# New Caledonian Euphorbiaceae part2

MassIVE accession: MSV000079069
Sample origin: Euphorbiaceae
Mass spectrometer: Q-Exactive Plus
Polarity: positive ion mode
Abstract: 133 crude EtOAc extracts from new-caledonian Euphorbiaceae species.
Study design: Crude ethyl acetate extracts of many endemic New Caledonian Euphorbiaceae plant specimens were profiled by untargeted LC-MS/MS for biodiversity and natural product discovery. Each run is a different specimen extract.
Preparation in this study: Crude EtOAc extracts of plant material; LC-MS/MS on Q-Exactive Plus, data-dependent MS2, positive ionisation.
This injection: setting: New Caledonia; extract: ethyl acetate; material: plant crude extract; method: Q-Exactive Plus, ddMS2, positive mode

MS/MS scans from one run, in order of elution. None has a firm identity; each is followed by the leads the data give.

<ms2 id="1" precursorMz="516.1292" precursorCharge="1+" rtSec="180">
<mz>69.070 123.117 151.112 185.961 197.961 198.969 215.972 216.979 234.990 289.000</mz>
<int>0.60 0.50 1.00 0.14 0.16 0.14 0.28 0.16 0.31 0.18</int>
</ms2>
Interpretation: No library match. No confident formula. By mass alone: 151.112 C10H15O+, 123.117 C9H15+, 69.070 C5H9+.

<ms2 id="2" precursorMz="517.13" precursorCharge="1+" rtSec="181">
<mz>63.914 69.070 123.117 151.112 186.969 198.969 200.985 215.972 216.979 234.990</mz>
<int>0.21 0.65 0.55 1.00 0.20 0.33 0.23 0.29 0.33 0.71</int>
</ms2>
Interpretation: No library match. No confident formula. By mass alone: 151.112 C10H15O+, 123.117 C9H15+, 69.070 C5H9+.

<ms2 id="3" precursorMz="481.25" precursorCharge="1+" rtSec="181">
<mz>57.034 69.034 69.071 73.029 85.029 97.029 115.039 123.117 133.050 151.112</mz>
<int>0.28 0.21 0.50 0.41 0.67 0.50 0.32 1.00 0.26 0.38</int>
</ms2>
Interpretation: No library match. No confident formula. By mass alone: 151.112 C10H15O+, 133.050 C5H9O4+, 123.117 C9H15+, 115.039 C5H7O3+, 97.029 C5H5O2+, 85.029 C4H5O2+, 73.029 C3H5O2+, 69.071 C5H9+, 69.034 C4H5O+.
